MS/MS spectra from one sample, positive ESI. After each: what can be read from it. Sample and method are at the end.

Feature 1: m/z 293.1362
strong (>30%): 293.136 [C14H22NaO5+ precursor] 233.115 [C12H18NaO3+ (C2H4O2 lost)]
medium (5-30%): 123.080 275.164 205.121 [C11H18NaO2+ (C3H4O3 lost)] 109.065 [C7H9O+] 123.042 [C5H8NaO2+]
weak (<5%): 179.068 [C8H12NaO3+] 175.112 [C12H15O+] 133.101 107.086 [C8H11+] 135.080 [C9H11O+] 235.132 99.044 [C5H7O2+]
Result: Tentative composition C14H22NaO5+. Estimated probability 0.79. Retention time: 7.1 min.

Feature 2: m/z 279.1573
strong (>30%): 279.158 [C14H24NaO4+ precursor] 89.060
medium (5-30%): 261.147 191.141 [C11H20NaO+ (C3H4O3 lost)] 123.080 165.070 243.138 201.127 [C14H17O+ (H7NaO3 lost)] 219.138 [C14H19O2+ (H5NaO2 lost)] 119.086 [C9H11+] 179.107 [C11H15O2+] 163.075 161.096 [C11H13O+] 145.122 [C8H17O2+]
Result: Tentative composition C14H24NaO4+. A better scan would help confirm this. Estimated probability 0.66. Retention time: 7.1 min.

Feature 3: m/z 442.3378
strong (>30%): 117.091 [C6H13O2+] 175.133 [C9H19O3+]
medium (5-30%): 233.175 [C12H25O4+] 115.075 [C6H11O2+] 425.311 [C21H45O8+ (NH3 lost)]
weak (<5%): 99.080 [C6H11O+] 101.096 [C6H13O+] 251.185 [C12H27O5+] 97.065 99.044 291.217
Result: [M+NH4]+ of C21H44O8; probably PPG (7), CC(O)COC(C)COC(C)COC(C)COC(C)COC(C)COC(C)CO or a near isomer. Estimated probability 0.79. Retention time: 7.1 min.
Chance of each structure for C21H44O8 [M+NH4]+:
  PPG (7), CC(O)COC(C)COC(C)COC(C)COC(C)COC(C)COC(C)CO, p=43%
  OCCCOCCCOCCCOCCCOCCCOCCCOCCCO, p=10%
  CC(O)COCC(C)OCC(C)OCC(C)OCC(C)OCC(C)OCC(C)O, p=7%
  something else, p=40%

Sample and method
Source given for the study: environmental samples
Instrument: Q Exactive
Preparation in this study: DOM solid-phase extracted on PPL cartridges, eluted with methanol; LC-MS on Q Exactive.
Study design: Non-targeted metabolomics of dissolved organic matter extracted from seawater of a Patagonian fjord. Samples were taken at several stations and depths.
Material: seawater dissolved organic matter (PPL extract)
Setting: water depth 18 m
Extract: PPL solid-phase extraction, methanol
Study: DOM - Patagonia Fjord
